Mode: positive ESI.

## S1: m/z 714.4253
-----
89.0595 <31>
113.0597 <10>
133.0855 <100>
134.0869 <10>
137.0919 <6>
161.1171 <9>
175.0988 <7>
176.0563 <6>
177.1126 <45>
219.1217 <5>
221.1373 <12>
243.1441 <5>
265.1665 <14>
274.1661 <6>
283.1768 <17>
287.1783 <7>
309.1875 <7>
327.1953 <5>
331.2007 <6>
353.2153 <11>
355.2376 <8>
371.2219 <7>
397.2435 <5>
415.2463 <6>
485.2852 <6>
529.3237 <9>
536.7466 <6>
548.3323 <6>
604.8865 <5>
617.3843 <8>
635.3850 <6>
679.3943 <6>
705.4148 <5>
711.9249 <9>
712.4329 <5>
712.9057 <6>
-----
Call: Formula candidates: C40H60NO10+ (88% of fragment height). Fragments with one fitting formula: 89.0595 C4H9O2+. Possible markers: 89.0595 (polyethylene glycol unit). RT 3.8 min.

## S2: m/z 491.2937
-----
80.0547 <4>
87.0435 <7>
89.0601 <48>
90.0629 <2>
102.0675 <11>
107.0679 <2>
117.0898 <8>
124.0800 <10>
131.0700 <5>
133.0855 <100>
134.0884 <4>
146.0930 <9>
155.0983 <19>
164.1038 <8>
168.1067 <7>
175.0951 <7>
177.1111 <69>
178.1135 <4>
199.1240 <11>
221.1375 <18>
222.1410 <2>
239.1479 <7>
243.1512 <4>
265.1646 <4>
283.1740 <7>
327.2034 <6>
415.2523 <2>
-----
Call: Fragments with one fitting formula: 89.0601 C4H9O2+, 87.0435 C4H7O2+. Possible markers: 89.0601 (polyethylene glycol unit). RT 3.8 min.

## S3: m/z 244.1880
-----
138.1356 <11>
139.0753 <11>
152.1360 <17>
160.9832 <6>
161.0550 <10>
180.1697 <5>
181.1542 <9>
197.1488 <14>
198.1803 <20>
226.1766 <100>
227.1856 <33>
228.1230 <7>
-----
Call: Ion formula probably C13H26NO3+. A better scan would help confirm this. RT 4.1 min.

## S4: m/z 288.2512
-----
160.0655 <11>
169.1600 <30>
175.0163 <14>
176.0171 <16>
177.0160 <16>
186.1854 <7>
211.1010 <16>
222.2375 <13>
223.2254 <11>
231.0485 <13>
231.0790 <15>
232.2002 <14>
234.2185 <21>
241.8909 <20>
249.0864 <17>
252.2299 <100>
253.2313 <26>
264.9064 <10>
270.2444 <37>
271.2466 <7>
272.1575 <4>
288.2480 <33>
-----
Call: Ion formula probably C16H34NO3+. RT 4.3 min.

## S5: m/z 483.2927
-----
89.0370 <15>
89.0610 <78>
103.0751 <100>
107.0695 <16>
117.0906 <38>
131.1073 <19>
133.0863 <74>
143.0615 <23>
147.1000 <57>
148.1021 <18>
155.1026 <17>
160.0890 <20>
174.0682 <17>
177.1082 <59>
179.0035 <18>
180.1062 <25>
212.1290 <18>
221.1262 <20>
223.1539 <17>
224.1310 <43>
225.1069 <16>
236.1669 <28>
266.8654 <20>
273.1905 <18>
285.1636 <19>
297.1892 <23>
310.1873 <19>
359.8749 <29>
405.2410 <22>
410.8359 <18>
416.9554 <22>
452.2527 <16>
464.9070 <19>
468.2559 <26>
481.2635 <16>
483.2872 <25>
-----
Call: Losses from the precursor: CH5N to 452.2527. Fragments with one fitting formula: 107.0695 C4H11O3+, 89.0610 C4H9O2+. Possible markers: 89.0610 (polyethylene glycol unit). RT 4.3 min.

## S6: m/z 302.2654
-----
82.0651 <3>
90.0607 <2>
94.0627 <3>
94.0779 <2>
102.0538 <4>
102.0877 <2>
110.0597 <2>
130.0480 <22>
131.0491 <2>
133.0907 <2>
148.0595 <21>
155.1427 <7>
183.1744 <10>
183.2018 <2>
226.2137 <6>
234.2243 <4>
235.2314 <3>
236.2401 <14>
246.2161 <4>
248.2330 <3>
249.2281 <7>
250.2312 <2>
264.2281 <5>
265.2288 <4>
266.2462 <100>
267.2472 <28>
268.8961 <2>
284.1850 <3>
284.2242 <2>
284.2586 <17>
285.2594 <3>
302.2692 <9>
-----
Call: Likely formula C17H35NO3 ([M+H]+, ion C17H36NO3+). RT 4.5 min.
Peak formulas, by exact mass: 302.2692 = precursor; 284.2586 = C17H34NO2+; 266.2462 = C17H32NO+; 236.2401 = C16H30N+; 234.2243 = C16H28N+; 183.1744 = C12H23O+; 155.1427 = C10H19O+; 102.0538 = C4H8NO2+

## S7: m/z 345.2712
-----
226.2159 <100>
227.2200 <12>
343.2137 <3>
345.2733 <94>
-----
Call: Formula candidates: C18H37N2O4+ (46% of fragment height). RT 4.6 min.

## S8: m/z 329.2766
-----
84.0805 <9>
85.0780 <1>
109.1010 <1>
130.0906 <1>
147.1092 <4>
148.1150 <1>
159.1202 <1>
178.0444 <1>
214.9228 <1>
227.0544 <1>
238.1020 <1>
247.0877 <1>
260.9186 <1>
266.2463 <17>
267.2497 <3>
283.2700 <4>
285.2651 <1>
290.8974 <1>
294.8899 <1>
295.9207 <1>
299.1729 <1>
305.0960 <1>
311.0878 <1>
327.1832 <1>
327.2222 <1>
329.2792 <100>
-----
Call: [M+H]+ of C18H36N2O3; a weak lead is Lauroyl Lysine, CCCCCCCCCCCC(=O)NCCCCC(N)C(=O)O or something close to it. Likely class: Carboxylic acids and derivatives. A better scan would help confirm this. RT 4.6 min.
Peak formulas, by exact mass: 329.2792 = precursor; 266.2463 = C17H32NO+; 109.1010 = C8H13+; 85.0780 = C4H9N2+; 84.0805 = C5H10N+
Candidates for C18H36N2O3 [M+H]+, with the chance of each: Lauroyl Lysine, CCCCCCCCCCCC(=O)NCCCCC(N)C(=O)O 0.48; other 0.52

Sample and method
Species: Homo sapiens
Instrument: maXis
Method: C18 reverse phase, ESI positive, maXis
Clinical group: healthy
Material: facial skin swab
Extract: ethanol-water 1:1
Title: Shiseido skin samples
Tags: skin, beauty products
